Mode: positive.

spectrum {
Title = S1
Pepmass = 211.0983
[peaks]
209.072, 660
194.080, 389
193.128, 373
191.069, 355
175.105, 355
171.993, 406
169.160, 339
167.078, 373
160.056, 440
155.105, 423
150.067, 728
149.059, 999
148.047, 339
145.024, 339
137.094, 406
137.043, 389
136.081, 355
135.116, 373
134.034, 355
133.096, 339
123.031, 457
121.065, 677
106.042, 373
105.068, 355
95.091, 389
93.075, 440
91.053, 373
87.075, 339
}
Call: Tentative composition C11H15O4+. This scan alone may not settle the call. Elutes at 3.0 min.

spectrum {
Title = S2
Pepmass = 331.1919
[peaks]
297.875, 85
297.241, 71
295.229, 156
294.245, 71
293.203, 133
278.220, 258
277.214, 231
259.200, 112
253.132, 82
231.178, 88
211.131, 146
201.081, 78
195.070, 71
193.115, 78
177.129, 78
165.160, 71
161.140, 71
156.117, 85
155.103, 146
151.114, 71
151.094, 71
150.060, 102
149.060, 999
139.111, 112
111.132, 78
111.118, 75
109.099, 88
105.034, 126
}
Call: Tentative composition C20H27O4+. This scan alone may not settle the call. (p = 0.71). Elutes at 5.2 min.
Peak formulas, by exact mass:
m/z 105.034 C7H5O+
m/z 109.099 C8H13+
m/z 111.118 C8H15+
m/z 139.111 C9H15O+
m/z 149.060 C9H9O2+
m/z 151.094 C6H15O4+
m/z 211.131 C12H19O3+

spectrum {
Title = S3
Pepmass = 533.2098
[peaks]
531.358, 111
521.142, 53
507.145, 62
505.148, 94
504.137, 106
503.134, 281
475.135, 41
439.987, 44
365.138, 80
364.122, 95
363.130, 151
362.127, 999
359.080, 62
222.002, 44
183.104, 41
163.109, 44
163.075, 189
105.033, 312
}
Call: Likely C#CCN(Cc1cc2c(=O)[nH]c(C)nc2cc1C)c1ccc(C(=O)NC(CCc2nn[nH]n2)C(=O)O)c(F)c1 (C26H25FN8O4, [M+H]+). (p = 0.76). Elutes at 5.9 min.
Structure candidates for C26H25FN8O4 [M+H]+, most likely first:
0.76 C#CCN(Cc1cc2c(=O)[nH]c(C)nc2cc1C)c1ccc(C(=O)NC(CCc2nn[nH]n2)C(=O)O)c(F)c1
0.24 none of these
Peak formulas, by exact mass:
m/z 183.104 C8H12FN4+

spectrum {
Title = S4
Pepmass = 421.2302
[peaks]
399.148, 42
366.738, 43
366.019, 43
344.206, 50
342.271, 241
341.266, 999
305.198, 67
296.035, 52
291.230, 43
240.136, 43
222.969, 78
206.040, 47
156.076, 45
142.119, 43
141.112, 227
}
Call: Tentatively Tri(butoxyethyl)phosphate, CCCCOCCOP(=O)(OCCOCCCC)OCCOCCCC (C18H39O7P, [M+Na]+). This scan alone may not settle the call. (p = 0.57). Elutes at 6.3 min.
Structure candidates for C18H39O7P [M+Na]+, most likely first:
0.57 Tri(butoxyethyl)phosphate, CCCCOCCOP(=O)(OCCOCCCC)OCCOCCCC
0.43 none of these
Peak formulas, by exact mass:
m/z 341.266 C18H38NaO4+ (loss of HPO3)

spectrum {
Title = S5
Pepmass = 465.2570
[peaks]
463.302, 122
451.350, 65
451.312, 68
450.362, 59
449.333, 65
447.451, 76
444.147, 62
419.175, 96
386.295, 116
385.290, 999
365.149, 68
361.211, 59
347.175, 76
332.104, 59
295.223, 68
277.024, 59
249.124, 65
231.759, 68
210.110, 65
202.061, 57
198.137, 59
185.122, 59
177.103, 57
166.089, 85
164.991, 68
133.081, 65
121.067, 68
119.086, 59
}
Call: Tentatively CCCCCCCCCCCCOCCOCCOCCOCCOP(=O)(O)O or a related isomer (C20H43O8P, [M+Na]+). This ion alone may not settle the call. (p = 0.59). Elutes at 6.4 min.
Peak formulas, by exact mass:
m/z 119.086 C9H11+
m/z 164.991 C2H7NaO5P+
m/z 385.290 C20H42NaO5+ (loss of HPO3)

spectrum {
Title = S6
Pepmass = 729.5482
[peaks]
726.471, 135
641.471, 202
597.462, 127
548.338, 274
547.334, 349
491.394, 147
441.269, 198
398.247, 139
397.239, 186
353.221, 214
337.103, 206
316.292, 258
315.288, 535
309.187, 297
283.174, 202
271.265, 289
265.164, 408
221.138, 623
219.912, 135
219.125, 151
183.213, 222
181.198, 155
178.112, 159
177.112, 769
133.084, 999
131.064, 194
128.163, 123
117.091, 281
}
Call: Tentative composition C36H77N2O12+. This ion alone may not settle the call. (p = 0.61). Elutes at 6.7 min.
Peak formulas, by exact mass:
m/z 117.091 C6H13O2+
m/z 133.084 C6H13O3+
m/z 177.112 C8H17O4+
m/z 221.138 C10H21O5+
m/z 265.164 C12H25O6+
m/z 271.265 C17H35O2+
m/z 283.174 C12H27O7+
m/z 309.187 C14H29O7+
m/z 315.288 C19H39O3+
m/z 441.269 C20H41O10+
m/z 491.394 C27H55O7+
m/z 641.471 C35H65N2O8+ (loss of CH12O4)

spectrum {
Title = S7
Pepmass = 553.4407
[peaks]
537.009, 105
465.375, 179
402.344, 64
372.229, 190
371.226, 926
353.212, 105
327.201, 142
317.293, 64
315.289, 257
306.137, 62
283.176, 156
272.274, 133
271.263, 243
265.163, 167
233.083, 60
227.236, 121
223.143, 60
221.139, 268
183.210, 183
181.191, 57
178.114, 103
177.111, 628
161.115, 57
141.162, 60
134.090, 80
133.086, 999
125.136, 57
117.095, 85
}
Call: Tentative composition C28H61N2O8+. This ion alone may not settle the call. (p = 0.51). Elutes at 6.7 min.
Peak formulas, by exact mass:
m/z 141.162 C10H21+
m/z 161.115 C8H17O3+
m/z 183.210 C13H27+
m/z 227.236 C15H31O+
m/z 265.163 C12H25O6+
m/z 271.263 C17H35O2+
m/z 315.289 C19H39O3+
m/z 327.201 C14H31O8+
m/z 353.212 C16H33O8+
m/z 465.375 C25H53O7+ (loss of C3H8N2O)

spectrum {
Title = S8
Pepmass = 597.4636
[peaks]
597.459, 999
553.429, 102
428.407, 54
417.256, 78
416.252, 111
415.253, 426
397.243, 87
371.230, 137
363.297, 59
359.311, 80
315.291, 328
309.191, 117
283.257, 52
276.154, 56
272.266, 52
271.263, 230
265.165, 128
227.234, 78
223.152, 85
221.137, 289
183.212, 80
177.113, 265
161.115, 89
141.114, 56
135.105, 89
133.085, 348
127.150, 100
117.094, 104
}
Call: C31H65O10+; most likely C31H64O10 as [M+H]+. No structure assigned. Likely class: Organooxygen compounds. (p = 0.84). Elutes at 6.8 min.
Structure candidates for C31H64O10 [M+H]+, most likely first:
0.17 CCCCCCCCCCCCCOCCOCCOCCOCCOCCOCCOCCOCCOCCO
0.05 CC(C)CCCCCCCCCCOCCOCCOCCOCCOCCOCCOCCOCCOCCO
0.03 CCCCCCCCCCC(C)COCCOCCOCCOCCOCCOCCOCCOCCOCCO
0.75 none of these
Peak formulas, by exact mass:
m/z 133.085 C6H13O3+
m/z 161.115 C8H17O3+
m/z 177.113 C8H17O4+
m/z 221.137 C10H21O5+
m/z 223.152 C10H23O5+
m/z 227.234 C15H31O+
m/z 265.165 C12H25O6+
m/z 271.263 C17H35O2+
m/z 309.191 C14H29O7+
m/z 315.291 C19H39O3+
m/z 359.311 C21H43O4+
m/z 371.230 C16H35O9+
m/z 397.243 C18H37O9+
m/z 415.253 C18H39O10+
m/z 553.429 C29H61O9+ (loss of C2H4O)
m/z 597.459 C31H65O10+ precursor

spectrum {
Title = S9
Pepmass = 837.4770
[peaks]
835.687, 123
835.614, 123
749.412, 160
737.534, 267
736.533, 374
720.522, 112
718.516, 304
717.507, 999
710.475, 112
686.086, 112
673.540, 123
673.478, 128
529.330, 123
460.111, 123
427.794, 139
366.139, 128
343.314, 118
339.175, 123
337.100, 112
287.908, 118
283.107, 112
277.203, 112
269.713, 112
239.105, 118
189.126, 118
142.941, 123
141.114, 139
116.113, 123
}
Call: Tentative composition C45H71O14+. The selected precursor is its M+2 isotope peak. Elutes at 8.3 min.

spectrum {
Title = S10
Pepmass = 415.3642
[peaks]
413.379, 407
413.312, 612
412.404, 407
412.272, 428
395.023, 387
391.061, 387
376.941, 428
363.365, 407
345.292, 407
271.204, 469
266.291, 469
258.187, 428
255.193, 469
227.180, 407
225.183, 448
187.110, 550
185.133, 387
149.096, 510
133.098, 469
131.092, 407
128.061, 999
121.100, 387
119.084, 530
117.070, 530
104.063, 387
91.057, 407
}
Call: Tentative composition C24H48NO4+. The selected precursor is its M+1 isotope peak. Elutes at 8.4 min.

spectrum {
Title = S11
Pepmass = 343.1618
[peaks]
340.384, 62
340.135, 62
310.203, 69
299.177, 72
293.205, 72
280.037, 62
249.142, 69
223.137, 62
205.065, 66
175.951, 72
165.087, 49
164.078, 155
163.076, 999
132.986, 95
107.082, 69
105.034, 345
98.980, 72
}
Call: Tentative composition C19H23N2O4+. This scan alone may not settle the call. (p = 0.61). Elutes at 9.7 min.
Peak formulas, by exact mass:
m/z 105.034 C7H5O+
m/z 107.082 C3H11N2O2+
m/z 163.076 C10H11O2+
m/z 165.087 C5H13N2O4+
m/z 299.177 C18H23N2O2+ (loss of CO2)

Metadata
Species: Homo sapiens
Instrument: maXis
Study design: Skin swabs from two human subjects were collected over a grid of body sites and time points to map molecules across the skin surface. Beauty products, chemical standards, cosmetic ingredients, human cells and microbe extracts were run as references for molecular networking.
Sample: material: skin swab
Project: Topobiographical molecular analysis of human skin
